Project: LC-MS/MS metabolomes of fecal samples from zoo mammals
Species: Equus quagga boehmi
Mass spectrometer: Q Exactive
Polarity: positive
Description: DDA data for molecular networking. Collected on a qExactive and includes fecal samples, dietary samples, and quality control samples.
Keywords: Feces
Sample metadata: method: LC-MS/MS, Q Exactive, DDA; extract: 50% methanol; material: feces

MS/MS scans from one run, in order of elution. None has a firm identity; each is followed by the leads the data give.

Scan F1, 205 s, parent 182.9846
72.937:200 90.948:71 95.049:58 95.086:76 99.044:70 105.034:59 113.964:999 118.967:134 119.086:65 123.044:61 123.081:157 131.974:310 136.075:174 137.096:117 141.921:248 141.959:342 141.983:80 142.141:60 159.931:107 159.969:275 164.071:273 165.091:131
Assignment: Reads as iron adduct ion (FeC5H7N2O2+). This scan alone may not settle the call. Estimated probability 0.92.

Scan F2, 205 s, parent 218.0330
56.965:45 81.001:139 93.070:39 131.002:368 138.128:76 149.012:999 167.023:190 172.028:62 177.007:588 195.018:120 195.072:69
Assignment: Reads as metal adduct ion. Estimated probability 0.84.

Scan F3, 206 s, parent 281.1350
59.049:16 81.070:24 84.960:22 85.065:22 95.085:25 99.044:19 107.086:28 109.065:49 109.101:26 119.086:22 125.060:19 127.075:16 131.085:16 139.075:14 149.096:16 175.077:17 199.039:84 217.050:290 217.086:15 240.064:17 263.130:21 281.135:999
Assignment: By mass alone: 131.085 C10H11+, 127.075 C7H11O2+, 125.060 C7H9O2+, 119.086 C9H11+, 109.101 C8H13+, 109.065 C7H9O+, 107.086 C8H11+, 99.044 C5H7O2+, 95.085 C7H11+, 85.065 C5H9O+, 81.070 C6H9+, 59.049 C3H7O+.

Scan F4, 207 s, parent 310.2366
66.995:33 81.070:75[C6H9+] 84.081:56[C5H10N+] 85.065:35[C5H9O+] 87.881:33 95.085:56[C7H11+] 101.060:43[C5H9O2+] 107.049:67[C7H7O+] 109.065:42[C7H9O+] 125.096:47[C8H13O+] 133.101:80[C10H13+] 135.117:38[C10H15+] 152.057:59 169.084:42 208.975:42 217.122:37 247.025:58 269.078:40 284.193:40 292.190:52 293.136:60 310.237:999[precursor]
Assignment: Ion formula probably C18H32NO3+. Estimated probability 0.89.

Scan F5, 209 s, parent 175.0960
55.055:140[C4H7+] 69.070:135[C5H9+] 72.081:99 83.086:999[C6H11+] 106.992:117 111.080:564[C7H11O+] 112.028:78 114.025:36 119.086:63 123.023:70 125.002:225 129.091:111[C7H13O2+] 133.927:64 135.023:87 139.076:90[C8H11O2+] 151.937:176 152.071:202 156.102:36 157.086:258[C8H13O3+] 157.100:46 158.003:118 175.096:420[precursor]
Assignment: Likely formula C8H14O4 ([M+H]+, ion C8H15O4+). This scan alone may not settle the call. Estimated probability 0.91.
Candidates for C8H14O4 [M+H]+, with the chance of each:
  25% Suberic acid, O=C(O)CCCCCCC(=O)O
  75% something else

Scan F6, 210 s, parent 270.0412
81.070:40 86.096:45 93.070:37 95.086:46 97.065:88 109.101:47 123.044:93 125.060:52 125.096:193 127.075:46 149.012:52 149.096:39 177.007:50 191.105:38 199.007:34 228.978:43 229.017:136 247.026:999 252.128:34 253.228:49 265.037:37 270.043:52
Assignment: Reads as iron adduct ion (FeC11H15N2ONa+). Estimated probability 0.56.

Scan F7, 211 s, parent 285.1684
93.070:138[C7H9+] 95.085:160[C7H11+] 99.044:205[C5H7O2+] 101.059:255[C5H9O2+] 107.086:258[C8H11+] 109.065:155[C7H9O+] 111.080:159[C7H11O+] 121.101:227[C9H13+] 123.080:228[C8H11O+] 125.060:149[C7H9O2+] 125.096:198[C8H13O+] 139.112:165[C9H15O+] 149.096:327[C10H13O+] 167.107:999[C10H15O2+] 189.127:299[C13H17O+] 191.107:351[C12H15O2+] 203.144:122[C14H19O+] 207.138:193[C13H19O2+] 209.117:721[C12H17O3+] 231.137:254[C15H19O2+] 249.147:408 267.158:142[C15H23O4+]
Assignment: Likely formula C15H24O5 ([M+H]+, ion C15H25O5+). Estimated probability 0.76.
Candidates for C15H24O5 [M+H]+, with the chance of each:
  36% Dihydroartemisinin, CC1CCC2C(C)C(O)OC3OC4(C)CCC1C32OO4
  64% something else

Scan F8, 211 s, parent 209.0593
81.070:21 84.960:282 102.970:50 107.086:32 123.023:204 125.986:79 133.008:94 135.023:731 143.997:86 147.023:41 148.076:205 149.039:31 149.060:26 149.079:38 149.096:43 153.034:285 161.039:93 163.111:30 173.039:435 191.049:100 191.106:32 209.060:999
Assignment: Tentative formulas, best first: C14H9O2+ 0.90. Mass differences fit H2O to 191.049, 2 H2O to 173.039.

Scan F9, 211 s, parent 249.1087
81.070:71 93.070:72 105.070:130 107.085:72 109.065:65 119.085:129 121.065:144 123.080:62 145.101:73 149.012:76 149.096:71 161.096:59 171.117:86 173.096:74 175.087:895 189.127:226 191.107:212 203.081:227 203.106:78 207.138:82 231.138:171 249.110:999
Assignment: Composition C12H18NaO4+; not identified further. This ion alone may not settle the call.

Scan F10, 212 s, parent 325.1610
55.055:26[C4H7+] 69.070:10 81.070:23[C6H9+] 83.086:76[C6H11+] 97.065:19[C6H9O+] 107.086:11[C8H11+] 109.065:22[C7H9O+] 121.064:12[C8H9O+] 126.091:279 133.101:11[C10H13+] 135.081:11 136.076:19 149.096:10 165.054:23[C9H9O3+] 182.081:45 183.064:12 237.109:53[C11H18NaO4+] 289.181:18 306.206:24 307.151:245[C15H24NaO5+] 308.091:11 325.162:999[precursor]
Assignment: Ion formula probably C15H26NaO6+. Estimated probability 0.68.

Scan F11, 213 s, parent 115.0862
56.050:29[C3H6N+] 58.065:217[C3H8N+] 87.092:146[C4H11N2+] 115.087:999[precursor]
Assignment: [M+H]+ of C5H10N2O; best candidate, uncertain: 1,3-Dimethyl-2-imidazolidinone, CN1CCN(C)C1=O. Estimated probability 0.68.
Candidates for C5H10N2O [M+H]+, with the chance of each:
  68% 1,3-Dimethyl-2-imidazolidinone, CN1CCN(C)C1=O
  7% 1-methylpiperazin-2-one, CN1CCNCC1=O
  25% something else

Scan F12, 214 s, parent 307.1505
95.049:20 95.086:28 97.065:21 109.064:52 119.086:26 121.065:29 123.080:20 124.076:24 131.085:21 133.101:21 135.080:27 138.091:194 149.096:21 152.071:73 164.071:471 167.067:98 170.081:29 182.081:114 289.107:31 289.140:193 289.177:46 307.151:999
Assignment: Composition C15H24NaO5+; not identified further. This ion alone may not settle the call.

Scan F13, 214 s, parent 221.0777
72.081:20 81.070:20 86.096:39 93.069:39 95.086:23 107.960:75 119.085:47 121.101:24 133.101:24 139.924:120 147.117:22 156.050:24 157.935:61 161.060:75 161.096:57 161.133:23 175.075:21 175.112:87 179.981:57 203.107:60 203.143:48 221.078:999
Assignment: By mass alone: 121.101 C9H13+, 119.085 C9H11+, 95.086 C7H11+, 93.069 C7H9+, 81.070 C6H9+, 72.081 C4H10N+.

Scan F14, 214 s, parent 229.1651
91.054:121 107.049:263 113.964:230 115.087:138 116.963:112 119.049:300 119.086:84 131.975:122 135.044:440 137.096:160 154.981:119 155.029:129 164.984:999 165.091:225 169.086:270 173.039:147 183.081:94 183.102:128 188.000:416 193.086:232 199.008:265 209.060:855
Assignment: Ion formula probably C10H21N4O2+. This spectrum alone may not be enough to confirm it. Some main peaks are unassigned, so the spectrum may be mixed.

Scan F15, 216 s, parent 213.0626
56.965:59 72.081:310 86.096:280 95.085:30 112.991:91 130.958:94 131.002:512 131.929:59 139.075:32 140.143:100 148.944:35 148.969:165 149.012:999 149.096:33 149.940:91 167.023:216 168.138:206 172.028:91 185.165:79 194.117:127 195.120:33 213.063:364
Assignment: By mass alone: 72.081 C4H10N+.
